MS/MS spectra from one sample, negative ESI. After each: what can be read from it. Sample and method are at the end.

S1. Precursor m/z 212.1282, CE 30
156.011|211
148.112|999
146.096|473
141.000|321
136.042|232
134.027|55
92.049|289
Mass differences fit CH2O2 + H2O to 148.112. The spectrum may be mixed. Observed at 6.5 min.

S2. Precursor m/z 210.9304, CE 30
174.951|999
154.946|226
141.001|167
Reads as inorganic or metal-containing ion. Estimated probability 0.80. Observed at 6.5 min.

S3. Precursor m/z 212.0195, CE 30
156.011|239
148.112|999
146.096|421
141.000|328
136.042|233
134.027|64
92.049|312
Unknown. The spectrum may be mixed. Observed at 6.5 min.

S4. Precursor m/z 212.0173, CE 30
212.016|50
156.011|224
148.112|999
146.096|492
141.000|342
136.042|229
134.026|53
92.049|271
Unknown. The spectrum may be mixed. Observed at 6.6 min.

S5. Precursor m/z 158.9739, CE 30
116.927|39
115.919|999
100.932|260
Reads as inorganic or metal-containing ion. Estimated probability 0.80. Observed at 6.6 min.

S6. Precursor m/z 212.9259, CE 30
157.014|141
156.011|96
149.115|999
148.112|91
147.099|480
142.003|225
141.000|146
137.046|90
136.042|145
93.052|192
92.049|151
No confident match or formula. The spectrum may be mixed. Observed at 6.6 min.

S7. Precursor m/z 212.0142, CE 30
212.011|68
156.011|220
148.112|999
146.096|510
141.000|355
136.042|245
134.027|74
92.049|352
Not annotated. The spectrum may be mixed. Observed at 6.6 min.

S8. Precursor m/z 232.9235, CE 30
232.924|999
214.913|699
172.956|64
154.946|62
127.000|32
Reads as inorganic or metal-containing ion. Estimated probability 0.80. Observed at 6.6 min.

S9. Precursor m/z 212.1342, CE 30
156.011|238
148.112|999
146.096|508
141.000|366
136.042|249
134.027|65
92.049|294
Unassigned. The spectrum may be mixed. Observed at 6.6 min.

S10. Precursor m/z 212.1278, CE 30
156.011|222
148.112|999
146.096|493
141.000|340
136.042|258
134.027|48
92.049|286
No confident match or formula. The spectrum may be mixed. Observed at 6.6 min.

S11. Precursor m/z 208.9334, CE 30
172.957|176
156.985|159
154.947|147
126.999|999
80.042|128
Best ion formula, uncertain: C7H4Cl3O-. A better scan would help confirm this. Much of the strong signal is not assigned to this ion. Observed at 6.6 min.

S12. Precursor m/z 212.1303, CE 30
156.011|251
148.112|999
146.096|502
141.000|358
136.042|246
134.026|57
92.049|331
Mass differences fit CH2O2 + H2O to 148.112. The spectrum may be mixed. Observed at 6.6 min.

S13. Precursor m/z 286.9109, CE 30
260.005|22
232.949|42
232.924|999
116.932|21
Reads as inorganic or metal-containing ion. A better scan would help confirm this. Estimated probability 0.77. Observed at 6.6 min.

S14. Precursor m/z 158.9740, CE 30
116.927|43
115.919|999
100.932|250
Reads as inorganic or metal-containing ion. Estimated probability 0.80. Observed at 6.6 min.

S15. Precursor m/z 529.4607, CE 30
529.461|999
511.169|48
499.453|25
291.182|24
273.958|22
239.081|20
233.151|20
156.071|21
Best ion formula, uncertain: C35H61O3-. A better scan would help confirm this. Observed at 6.6 min.

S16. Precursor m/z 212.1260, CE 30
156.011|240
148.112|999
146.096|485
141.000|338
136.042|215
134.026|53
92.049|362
No annotation. The spectrum may be mixed. Observed at 6.6 min.

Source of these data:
Organism or sample type: Homo sapiens
MS platform: Thermo Q Exactive Plus Orbitrap
Method: CSH, negative mode
Time: time point 2
Material: jejunum lumen supernatant
This injection: factor: Time point 2
Project: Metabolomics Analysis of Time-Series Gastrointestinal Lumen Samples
